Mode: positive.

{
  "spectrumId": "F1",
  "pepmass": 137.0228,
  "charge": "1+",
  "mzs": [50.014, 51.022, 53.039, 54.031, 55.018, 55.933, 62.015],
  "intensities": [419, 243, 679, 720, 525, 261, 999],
  "label": ["", "C4H3+", "C4H5+", "", "C3H3O+", "", ""]
}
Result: Ion C7H5O3+, likely [M+H]+ of C7H4O3; structure open. A better scan would help confirm this. tR 1.8 min.
Candidates for C7H4O3 [M+H]+, with the chance of each: 2,5-dihydroxybicyclo[4.1.0]hepta-1,3,5-trien-7-one, O=c1c2c(O)ccc(O)c12 18%; 2,3-dihydroxybicyclo[4.1.0]hepta-1(6),2,4-trien-7-one, O=c1c2ccc(O)c(O)c12 7%; 5,6-dioxocyclohexa-1,3-diene-1-carbaldehyde, O=CC1=CC=CC(=O)C1=O 7%; O=Cc1ccc(O)c2c1O2 5%; something else 63%

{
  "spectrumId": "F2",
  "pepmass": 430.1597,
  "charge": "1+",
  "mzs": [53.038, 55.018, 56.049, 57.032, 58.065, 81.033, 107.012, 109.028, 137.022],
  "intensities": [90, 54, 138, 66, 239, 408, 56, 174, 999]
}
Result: Tentative formulas, best first: C21H24N3O7+ 0.26. Small ions: 58.065 C3H8N+, 57.032 C3H5O+, 56.049 C3H6N+, 55.018 C3H3O+. tR 1.8 min.

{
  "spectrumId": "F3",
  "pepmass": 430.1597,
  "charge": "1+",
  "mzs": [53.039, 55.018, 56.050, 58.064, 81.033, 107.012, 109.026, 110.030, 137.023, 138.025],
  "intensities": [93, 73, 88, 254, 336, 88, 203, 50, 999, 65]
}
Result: Tentative formulas, best first: C21H24N3O7+ 0.35. Small ions: 58.064 C3H8N+, 56.050 C3H6N+, 55.018 C3H3O+, 53.039 C4H5+. tR 1.8 min.

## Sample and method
Species: Antarctic bacteria
Mass spectrometer: Agilent QTOF
Medium: YES
Treatment: lipopolysaccharide (LPS)
Study: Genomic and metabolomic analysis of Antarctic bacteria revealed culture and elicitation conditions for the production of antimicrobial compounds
